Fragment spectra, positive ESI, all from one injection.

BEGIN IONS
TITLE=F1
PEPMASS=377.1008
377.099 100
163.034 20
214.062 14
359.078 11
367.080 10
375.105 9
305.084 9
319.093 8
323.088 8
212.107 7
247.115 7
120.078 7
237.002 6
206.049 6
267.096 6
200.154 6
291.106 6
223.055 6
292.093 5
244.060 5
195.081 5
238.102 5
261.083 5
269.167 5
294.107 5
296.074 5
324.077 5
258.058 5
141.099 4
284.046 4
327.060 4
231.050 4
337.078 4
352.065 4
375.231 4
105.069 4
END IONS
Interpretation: Tentative composition C20H18NaO6+. Another ion of the same compound would help confirm this. tR 136 s.

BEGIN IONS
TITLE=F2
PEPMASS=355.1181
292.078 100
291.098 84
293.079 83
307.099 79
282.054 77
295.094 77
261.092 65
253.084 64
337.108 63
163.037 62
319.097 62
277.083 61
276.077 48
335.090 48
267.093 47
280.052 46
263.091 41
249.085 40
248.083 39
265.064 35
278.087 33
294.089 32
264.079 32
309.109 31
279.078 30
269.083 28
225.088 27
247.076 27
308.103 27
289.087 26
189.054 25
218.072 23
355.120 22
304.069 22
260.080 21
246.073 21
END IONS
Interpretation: Likely formula C20H18O6 ([M+H]+, ion C20H19O6+). tR 138 s.
Possible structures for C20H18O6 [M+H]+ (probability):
COc1cccc2c1C(c1ccc3c(c1O)C(=O)CC(C)C3O)OC2=O, p=0.05
Seitomycin, COc1ccc(O)c2c1C(=O)c1ccc3c(c1C2=O)C(O)CC(C)(O)C3, p=0.04
COc1cccc2c1C(O)C13C=CC4=C(C(=O)CC(C)(O)C4)C1(O3)C2=O, p=0.03
not listed, p=0.88
Peak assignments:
355.120: C20H19O6+ precursor
337.108: C20H17O5+ loss of H2O
319.097: C20H15O4+ loss of 2 H2O
309.109: C19H17O4+ loss of CH2O2
307.099: C19H15O4+ loss of CH4O2
295.094: C18H15O4+ loss of C2H4O2
293.079: C18H13O4+ loss of C2H6O2
291.098: C19H15O3+ loss of CH2O2 + H2O
289.087: C19H13O3+ loss of CH6O3
277.083: C18H13O3+ loss of C2H6O3
269.083: C16H13O4+ loss of C4H6O2
263.091: C14H15O5+ loss of C6H4O
261.092: C18H13O2+ loss of C2H6O4
253.084: C16H13O3+
247.076: C17H11O2+
225.088: C15H13O2+
189.054: C11H9O3+
163.037: C9H7O3+

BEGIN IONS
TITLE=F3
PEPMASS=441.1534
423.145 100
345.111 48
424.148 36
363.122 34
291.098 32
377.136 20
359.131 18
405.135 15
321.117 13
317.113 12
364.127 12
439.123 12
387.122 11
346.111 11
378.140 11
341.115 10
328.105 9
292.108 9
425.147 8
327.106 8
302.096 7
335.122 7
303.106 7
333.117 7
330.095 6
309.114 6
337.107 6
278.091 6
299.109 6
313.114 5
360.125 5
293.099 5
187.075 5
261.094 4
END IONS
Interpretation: Precursor loses 3 H2O to 387.122, CH2O2 + H2O to 377.136. Formula: undetermined. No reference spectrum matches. tR 139 s.

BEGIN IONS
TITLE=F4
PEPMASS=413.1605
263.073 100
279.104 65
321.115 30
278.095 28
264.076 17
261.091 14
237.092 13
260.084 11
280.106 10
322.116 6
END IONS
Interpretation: Candidate ion formulas, none certain: C23H25O7+, score 0.74. The first would be C23H24O7 as [M+H]+. If C23H25O7+: main product ions: 321.115 C20H17O4+, 279.104 C18H15O3+, 263.073 C17H11O3+, 261.091 C18H13O2+, 237.092 C16H13O2+. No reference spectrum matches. tR 142 s.

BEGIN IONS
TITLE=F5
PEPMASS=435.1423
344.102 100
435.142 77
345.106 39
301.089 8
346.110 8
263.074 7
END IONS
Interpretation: Candidate ion formulas, none certain: C20H23N2O9+, score 0.14. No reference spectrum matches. tR 143 s.

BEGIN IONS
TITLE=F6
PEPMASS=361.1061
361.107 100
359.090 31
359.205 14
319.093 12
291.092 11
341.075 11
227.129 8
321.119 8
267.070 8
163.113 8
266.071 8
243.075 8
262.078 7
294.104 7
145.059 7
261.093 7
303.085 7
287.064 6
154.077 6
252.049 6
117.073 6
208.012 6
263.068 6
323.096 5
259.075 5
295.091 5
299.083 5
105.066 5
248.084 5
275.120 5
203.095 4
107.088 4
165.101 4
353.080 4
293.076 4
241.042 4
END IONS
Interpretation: The ion is C20H18NaO5+. Another ion of the same compound would help confirm this. tR 148 s.

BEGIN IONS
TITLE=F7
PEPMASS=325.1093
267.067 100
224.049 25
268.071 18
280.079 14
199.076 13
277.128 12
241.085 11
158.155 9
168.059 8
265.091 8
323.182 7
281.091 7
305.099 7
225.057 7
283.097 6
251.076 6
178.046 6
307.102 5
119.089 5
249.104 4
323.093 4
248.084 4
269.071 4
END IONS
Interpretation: Likely formula C19H16O5 ([M+H]+, ion C19H17O5+). tR 182 s.
Peak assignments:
283.097: C17H15O4+ loss of C2H2O
267.067: C16H11O4+ loss of C3H6O
241.085: C15H13O3+ loss of C4H4O2
225.057: C14H9O3+
199.076: C13H11O2+

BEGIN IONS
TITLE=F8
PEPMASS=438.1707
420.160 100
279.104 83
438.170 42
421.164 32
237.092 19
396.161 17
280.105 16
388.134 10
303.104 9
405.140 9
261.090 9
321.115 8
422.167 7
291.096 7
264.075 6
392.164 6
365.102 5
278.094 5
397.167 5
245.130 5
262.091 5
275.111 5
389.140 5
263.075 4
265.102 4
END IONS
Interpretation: Tentative composition C28H24NO4+. tR 196 s.
Peak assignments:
438.170: C28H24NO4+ precursor
420.160: C28H22NO3+ loss of H2O
396.161: C26H22NO3+ loss of C2H2O
392.164: C27H22NO2+ loss of CH2O2
388.134: C27H18NO2+ loss of CH6O2
265.102: C21H13+
261.090: C18H13O2+
245.130: C19H17+
237.092: C16H13O2+

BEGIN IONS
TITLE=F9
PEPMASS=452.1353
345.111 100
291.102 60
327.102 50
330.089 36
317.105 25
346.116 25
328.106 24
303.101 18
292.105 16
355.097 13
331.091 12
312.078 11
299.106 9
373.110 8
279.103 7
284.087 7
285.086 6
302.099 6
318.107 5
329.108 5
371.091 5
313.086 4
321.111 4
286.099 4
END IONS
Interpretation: Candidate ion formulas, none certain: C24H22NO8+, score 0.27; C16H26N3O10S+, score 0.13. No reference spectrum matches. tR 197 s.

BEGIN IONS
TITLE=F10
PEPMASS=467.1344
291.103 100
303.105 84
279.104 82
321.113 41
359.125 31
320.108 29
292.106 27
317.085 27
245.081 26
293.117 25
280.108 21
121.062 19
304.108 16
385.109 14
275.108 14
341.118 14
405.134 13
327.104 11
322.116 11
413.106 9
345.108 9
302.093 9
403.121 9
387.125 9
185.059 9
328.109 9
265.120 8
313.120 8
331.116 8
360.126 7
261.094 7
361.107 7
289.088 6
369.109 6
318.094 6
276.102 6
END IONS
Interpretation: Tentative composition C25H23O9+. tR 199 s.
Peak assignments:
413.106: C25H17O6+ loss of 3 H2O
405.134: C24H21O6+ loss of CH2O3
403.121: C24H19O6+ loss of CH2O2 + H2O
387.125: C24H19O5+ loss of CH4O4
385.109: C24H17O5+ loss of CH6O4
369.109: C24H17O4+ loss of CH6O5
361.107: C22H17O5+
359.125: C23H19O4+
345.108: C22H17O4+
341.118: C23H17O3+
331.116: C18H19O6+
321.113: C20H17O4+
317.085: C13H17O9+
313.120: C22H17O2+
293.117: C19H17O3+
291.103: C19H15O3+
289.088: C19H13O3+
279.104: C18H15O3+
275.108: C19H15O2+
265.120: C18H17O2+
245.081: C14H13O4+
185.059: C12H9O2+

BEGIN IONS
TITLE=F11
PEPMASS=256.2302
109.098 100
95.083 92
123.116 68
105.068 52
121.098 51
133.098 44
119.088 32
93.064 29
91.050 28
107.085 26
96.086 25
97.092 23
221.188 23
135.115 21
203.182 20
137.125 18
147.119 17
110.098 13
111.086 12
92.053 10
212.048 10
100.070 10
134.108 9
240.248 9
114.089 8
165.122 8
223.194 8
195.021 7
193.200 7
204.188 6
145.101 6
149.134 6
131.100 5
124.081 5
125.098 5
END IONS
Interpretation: Tentative composition C15H30NO2+. This scan alone may not settle the call. Some main peaks are unassigned, so the spectrum may be mixed. tR 210 s.

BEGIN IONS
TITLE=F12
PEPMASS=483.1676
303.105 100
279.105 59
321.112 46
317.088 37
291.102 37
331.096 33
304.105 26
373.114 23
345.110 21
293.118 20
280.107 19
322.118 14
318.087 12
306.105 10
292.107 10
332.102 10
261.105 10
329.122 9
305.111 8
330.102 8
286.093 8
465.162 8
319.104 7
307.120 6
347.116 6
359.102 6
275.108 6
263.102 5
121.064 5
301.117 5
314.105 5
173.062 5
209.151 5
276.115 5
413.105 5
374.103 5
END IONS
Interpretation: Precursor loses C6H10O5 to 321.112, C6H12O6 to 303.105. Formula: undetermined. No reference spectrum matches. tR 212 s.

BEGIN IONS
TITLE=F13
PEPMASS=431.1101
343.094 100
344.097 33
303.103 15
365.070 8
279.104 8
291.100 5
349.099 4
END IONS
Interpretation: Tentative composition C23H20NaO7+. Another ion of the same compound would help confirm this. tR 215 s.
Peak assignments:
303.103: C20H15O3+
279.104: C18H15O3+

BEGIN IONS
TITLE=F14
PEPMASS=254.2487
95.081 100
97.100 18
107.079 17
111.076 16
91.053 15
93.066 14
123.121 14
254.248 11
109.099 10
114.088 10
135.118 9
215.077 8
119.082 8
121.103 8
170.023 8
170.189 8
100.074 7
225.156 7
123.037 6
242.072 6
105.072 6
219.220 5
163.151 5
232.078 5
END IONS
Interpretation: By mass alone: 170.189 C11H24N+, 97.100 C7H13+. Formula: undetermined. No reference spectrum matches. tR 216 s.

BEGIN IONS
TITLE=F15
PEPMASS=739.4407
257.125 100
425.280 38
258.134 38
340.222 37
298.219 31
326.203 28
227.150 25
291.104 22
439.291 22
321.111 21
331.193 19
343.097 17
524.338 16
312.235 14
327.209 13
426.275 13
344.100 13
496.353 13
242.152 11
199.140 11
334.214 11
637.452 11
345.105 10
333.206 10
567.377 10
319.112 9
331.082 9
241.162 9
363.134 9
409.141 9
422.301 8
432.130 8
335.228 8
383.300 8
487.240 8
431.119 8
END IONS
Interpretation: Formula: undetermined. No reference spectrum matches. tR 227 s.

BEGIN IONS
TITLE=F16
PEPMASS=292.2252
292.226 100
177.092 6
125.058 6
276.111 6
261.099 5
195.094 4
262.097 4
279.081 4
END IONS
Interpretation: The ion is C16H31NNaO2+. Another ion of the same compound would help confirm this. tR 239 s.

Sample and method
Organism or sample type: Streptomyces sp. QL37
Acquired on: microTOF LC
Preparation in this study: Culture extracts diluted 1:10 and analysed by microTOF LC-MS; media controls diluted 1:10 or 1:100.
Sample: treatment: rhamnose; medium: minimal medium (MM); genotype: wild type
Title: Streptomyces species QL37 standards
Keywords: standards, pure compounds
Repository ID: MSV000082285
